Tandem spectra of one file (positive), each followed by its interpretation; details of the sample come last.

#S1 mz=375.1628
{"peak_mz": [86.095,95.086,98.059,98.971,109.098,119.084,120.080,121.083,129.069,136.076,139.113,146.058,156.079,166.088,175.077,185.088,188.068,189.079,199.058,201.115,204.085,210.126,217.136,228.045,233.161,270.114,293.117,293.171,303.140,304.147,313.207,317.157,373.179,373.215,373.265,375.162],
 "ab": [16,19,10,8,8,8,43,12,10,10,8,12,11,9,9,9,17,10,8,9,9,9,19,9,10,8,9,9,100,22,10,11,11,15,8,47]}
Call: Fragments with one fitting formula: 136.076 C8H10NO+, 129.069 C10H9+, 95.086 C7H11+. Observed at 206 s.

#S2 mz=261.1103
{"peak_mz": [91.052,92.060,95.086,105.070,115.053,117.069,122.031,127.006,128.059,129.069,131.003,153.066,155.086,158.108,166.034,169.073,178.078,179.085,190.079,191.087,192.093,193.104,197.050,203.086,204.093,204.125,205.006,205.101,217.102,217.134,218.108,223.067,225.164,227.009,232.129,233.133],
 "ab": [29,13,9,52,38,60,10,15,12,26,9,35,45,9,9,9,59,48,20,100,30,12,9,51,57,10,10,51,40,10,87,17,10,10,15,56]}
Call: Precursor loses C5H8O4 to 129.069, C6H10O4 to 115.053. Fragments with one fitting formula: 129.069 C10H9+, 105.070 C8H9+, 95.086 C7H11+. Observed at 274 s.

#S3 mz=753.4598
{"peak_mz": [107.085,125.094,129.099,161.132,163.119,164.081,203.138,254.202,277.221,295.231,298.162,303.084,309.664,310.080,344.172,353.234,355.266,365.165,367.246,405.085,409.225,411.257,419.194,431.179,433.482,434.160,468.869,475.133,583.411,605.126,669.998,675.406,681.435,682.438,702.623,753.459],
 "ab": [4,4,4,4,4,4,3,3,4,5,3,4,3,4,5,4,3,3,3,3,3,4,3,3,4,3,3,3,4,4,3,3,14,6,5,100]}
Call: Fragments with one fitting formula: 161.132 C12H17+, 107.085 C8H11+. Observed at 329 s.

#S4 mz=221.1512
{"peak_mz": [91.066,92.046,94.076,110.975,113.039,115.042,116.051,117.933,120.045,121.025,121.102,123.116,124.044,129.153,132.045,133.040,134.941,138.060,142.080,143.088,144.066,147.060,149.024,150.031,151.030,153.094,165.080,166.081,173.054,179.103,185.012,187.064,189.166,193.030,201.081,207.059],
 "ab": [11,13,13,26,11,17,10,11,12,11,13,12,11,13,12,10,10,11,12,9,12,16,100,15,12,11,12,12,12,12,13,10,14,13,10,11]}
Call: Fragments with one fitting formula: 123.116 C9H15+. Observed at 315 s.

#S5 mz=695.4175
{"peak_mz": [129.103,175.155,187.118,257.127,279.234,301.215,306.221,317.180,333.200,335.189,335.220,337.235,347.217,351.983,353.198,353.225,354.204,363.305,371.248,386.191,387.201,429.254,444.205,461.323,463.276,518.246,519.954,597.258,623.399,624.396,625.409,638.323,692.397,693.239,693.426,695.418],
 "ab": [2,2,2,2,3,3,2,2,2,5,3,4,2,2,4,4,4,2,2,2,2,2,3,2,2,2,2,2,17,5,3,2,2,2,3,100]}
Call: Fragments with one fitting formula: 129.103 C6H13N2O+. Observed at 311 s.

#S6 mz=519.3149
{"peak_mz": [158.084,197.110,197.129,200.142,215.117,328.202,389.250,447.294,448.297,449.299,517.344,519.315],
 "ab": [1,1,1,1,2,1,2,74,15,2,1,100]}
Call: Likely formula C24H48O10 ([M+Na]+, ion C24H48NaO10+). Likely class: Carboxylic acids and derivatives. Observed at 299 s.
Ranked candidates for C24H48O10 [M+Na]+: CC(O)COC(C)COC(C)COC(C)COC(C)COC(C)COC(C)COCCC(=O)O: 0.22; CC(O)COC(C)COC(C)COC(C)COC(C)COC(C)COC(C)COC(C)C(=O)O (in silico): 0.04; CCCCCCCOCCOCCOCCOCCOCCOCCOCCOCCC(=O)O: 0.03; CC(CO)OCC(C)OCC(C)OCC(C)OCC(C)OCC(C)OCC(C)OCCC(=O)O (in silico): 0.03; something else: 0.68

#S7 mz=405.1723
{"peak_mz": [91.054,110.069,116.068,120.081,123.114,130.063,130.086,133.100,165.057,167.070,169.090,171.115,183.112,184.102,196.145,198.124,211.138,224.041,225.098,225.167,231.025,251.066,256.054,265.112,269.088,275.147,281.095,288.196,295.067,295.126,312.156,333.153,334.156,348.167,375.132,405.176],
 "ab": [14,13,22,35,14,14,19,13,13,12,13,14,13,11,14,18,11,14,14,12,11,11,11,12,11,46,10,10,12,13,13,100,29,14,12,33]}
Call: Fragments with one fitting formula: 120.081 C8H10N+, 91.054 C7H7+. Often a marker: 120.081 (phenylalanine immonium); isomers are possible. Observed at 196 s.

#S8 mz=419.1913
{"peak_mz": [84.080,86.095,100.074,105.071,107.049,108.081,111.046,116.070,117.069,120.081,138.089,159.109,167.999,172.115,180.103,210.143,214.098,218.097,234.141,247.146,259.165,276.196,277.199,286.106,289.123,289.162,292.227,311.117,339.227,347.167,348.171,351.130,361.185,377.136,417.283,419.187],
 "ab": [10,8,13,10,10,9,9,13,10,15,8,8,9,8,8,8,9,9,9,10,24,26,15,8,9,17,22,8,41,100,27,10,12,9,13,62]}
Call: Fragments with one fitting formula: 120.081 C8H10N+, 116.070 C5H10NO2+, 108.081 C7H10N+, 105.071 C8H9+, 86.095 C5H12N+, 84.080 C5H10N+. Observed at 214 s.

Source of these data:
Source: Mus musculus
Mass spectrometer: maXis
Study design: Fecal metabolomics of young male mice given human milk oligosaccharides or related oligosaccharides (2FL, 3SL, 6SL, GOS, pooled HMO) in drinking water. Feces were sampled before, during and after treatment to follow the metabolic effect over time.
Treatment: GOS in drinking water
Treatment stage: Treatment
Method: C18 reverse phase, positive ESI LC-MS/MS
Material: feces
Time: day of treatment: d4
Accession: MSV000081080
